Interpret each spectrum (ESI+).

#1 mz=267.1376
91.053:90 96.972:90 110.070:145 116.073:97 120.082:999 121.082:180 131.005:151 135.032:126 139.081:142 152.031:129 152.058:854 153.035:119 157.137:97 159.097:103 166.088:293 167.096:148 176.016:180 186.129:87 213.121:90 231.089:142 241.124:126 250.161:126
Ion formula probably C13H19N2O4+. A better scan would help confirm this. It comes off at 72 s.

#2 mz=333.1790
120.082:648[C8H10N+] 121.084:49 149.061:36 166.088:999[C9H12NO2+ loss of C4H13N3O4] 167.092:139
Ion formula probably C13H25N4O6+. The call may need more than this one scan. Confidence 0.54. It comes off at 72 s.

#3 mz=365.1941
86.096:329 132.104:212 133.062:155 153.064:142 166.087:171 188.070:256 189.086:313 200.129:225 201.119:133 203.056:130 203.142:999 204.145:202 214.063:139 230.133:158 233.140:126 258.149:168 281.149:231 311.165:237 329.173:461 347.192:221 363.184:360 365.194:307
Ion formula probably C15H29N2O8+. The call may need more than this one scan. It comes off at 72 s.

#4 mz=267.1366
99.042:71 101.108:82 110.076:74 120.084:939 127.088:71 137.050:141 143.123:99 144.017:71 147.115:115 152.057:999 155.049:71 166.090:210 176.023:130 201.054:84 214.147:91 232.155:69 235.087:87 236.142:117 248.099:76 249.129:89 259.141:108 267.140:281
Ion formula probably C13H19N2O4+. A better scan would help confirm this. It comes off at 73 s.

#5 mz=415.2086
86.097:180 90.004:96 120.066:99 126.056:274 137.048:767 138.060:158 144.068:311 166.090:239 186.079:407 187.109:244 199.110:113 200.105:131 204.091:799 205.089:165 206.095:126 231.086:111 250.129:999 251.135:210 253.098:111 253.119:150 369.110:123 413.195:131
By mass alone: 120.066 C4H10NO3+, 86.097 C5H12N+. No confident formula. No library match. It comes off at 73 s.

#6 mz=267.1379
86.098:110[C5H12N+ loss of C8H7NO4] 97.102:76[C7H13+ loss of C6H6N2O4] 120.081:999[C8H10N+ loss of C5H9NO4] 121.089:194 135.119:105 152.059:526 153.059:134 156.032:100 166.084:127 167.097:112 176.018:81 192.103:74[C11H14NO2+ loss of C2H5NO2] 202.135:84 205.046:79 230.147:76 234.142:98 235.124:91 238.018:201 241.055:79 250.137:88 259.173:170 267.138:291[C13H19N2O4+ precursor]
Ion formula probably C13H19N2O4+. A better scan would help confirm this. Confidence 0.72. It comes off at 74 s.

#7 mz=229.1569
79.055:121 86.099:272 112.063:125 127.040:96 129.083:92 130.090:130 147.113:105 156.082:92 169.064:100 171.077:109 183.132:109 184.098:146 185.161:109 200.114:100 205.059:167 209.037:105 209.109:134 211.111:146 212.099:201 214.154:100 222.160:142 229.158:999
Ion formula probably C11H21N2O3+. A better scan would help confirm this. It comes off at 74 s.

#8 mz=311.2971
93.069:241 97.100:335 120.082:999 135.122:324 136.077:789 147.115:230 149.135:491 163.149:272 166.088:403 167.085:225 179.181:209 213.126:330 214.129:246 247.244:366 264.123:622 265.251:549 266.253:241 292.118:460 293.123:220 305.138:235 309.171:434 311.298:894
No confident formula. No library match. It comes off at 74 s.

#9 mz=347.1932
84.046:129[C4H6NO+] 84.085:142 102.057:110[C4H8NO2+] 105.065:108[C3H9N2O2+] 120.083:740[C8H10N+] 129.105:161 143.118:140[C7H15N2O+] 147.078:172[C5H11N2O3+] 166.088:999[C9H12NO2+ loss of C5H15N3O4] 167.089:131 183.150:142[C10H19N2O+ loss of C4H8N2O5] 201.062:100[C6H9N4O4+ loss of C8H18O2] 201.123:136[C9H17N2O3+ loss of C5H10N2O3] 213.162:140[C11H21N2O2+ loss of C3H6N2O4] 215.144:170 219.141:229 229.122:208 311.300:104 330.181:100 345.188:98 345.224:210 345.252:197
Ion formula probably C14H27N4O6+. A better scan would help confirm this. Confidence 0.67. It comes off at 75 s.

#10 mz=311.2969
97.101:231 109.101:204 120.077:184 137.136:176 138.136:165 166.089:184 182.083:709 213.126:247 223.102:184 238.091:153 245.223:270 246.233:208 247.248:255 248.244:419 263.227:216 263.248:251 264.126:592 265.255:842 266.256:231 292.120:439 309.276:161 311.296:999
Ion formula probably C20H39O2+. It comes off at 77 s.

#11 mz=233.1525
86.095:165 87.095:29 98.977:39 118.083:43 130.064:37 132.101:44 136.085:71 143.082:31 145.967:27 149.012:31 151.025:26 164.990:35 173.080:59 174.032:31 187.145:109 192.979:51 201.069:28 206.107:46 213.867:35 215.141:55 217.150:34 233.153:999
Ion formula C10H21N2O4+; adduct and structure open. A better scan would help confirm this. It comes off at 78 s.

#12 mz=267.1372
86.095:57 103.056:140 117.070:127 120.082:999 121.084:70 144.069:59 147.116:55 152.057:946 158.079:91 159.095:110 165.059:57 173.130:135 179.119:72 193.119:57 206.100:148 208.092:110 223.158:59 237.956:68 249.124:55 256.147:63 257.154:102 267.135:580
Ion formula probably C13H19N2O4+. A better scan would help confirm this. It comes off at 78 s.

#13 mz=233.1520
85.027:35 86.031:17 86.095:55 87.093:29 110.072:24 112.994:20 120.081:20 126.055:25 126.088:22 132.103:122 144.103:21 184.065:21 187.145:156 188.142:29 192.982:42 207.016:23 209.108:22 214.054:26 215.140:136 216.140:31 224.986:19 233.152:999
C10H21N2O4+; most likely C10H20N2O4 as [M+H]+. No structure assigned. It comes off at 78 s.

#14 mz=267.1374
84.071:56 86.096:171[C5H12N+ loss of C8H7NO4] 110.071:148 120.081:978[C8H10N+ loss of C5H9NO4] 130.052:61[C5H8NO3+ loss of C8H11NO] 135.023:63 146.064:61 149.011:75 152.058:999 153.043:110 155.083:58[C7H11N2O2+ loss of C6H8O2] 161.084:63 166.089:56 176.026:71 178.137:85 199.007:73 248.079:60 249.163:58 250.108:67[C13H16NO4+ loss of NH3] 258.154:96 259.163:67 267.136:321[C13H19N2O4+ precursor]
Ion formula probably C13H19N2O4+. A better scan would help confirm this. Confidence 0.72. It comes off at 79 s.

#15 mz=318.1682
86.096:358[C5H12N+] 129.064:272 141.066:283[C6H9N2O2+ loss of C7H15NO4] 143.117:721 147.077:518[C5H11N2O3+ loss of C8H13NO3] 171.115:780[C8H15N2O2+ loss of C5H9NO4] 173.097:347[C12H13O+ loss of CH11N3O5] 173.126:454 185.129:625[C9H17N2O2+ loss of C4H7NO4] 186.091:272 189.121:481 200.110:582 200.144:358 201.089:999[C8H13N2O4+ loss of C5H11NO2] 201.127:304 213.160:272[C11H21N2O2+ loss of C2H3NO4] 229.121:759[C10H17N2O4+ loss of C3H7NO2] 283.130:256[C13H19N2O5+ loss of H2O + NH3] 299.173:497 302.095:310 302.149:411 316.186:886
C13H24N3O6+; most likely C13H23N3O6 as [M+H]+. No structure assigned. A better scan would help confirm this. Confidence 0.90. It comes off at 79 s.

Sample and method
Sample origin: Mus musculus
Instrument: maXis
Study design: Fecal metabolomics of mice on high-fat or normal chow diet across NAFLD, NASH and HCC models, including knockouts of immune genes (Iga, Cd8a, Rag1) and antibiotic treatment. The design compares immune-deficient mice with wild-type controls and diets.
Sample: material: feces; extract: ethanol-water (9:1); antibiotics: none; genotype: Cd8a knockout; strain: C57Bl/6; treatment: high-fat diet; health: NASH, HCC, CD8KO; method: reverse phase C18, ESI positive, maXis Impact HD; time: 11 months
Project: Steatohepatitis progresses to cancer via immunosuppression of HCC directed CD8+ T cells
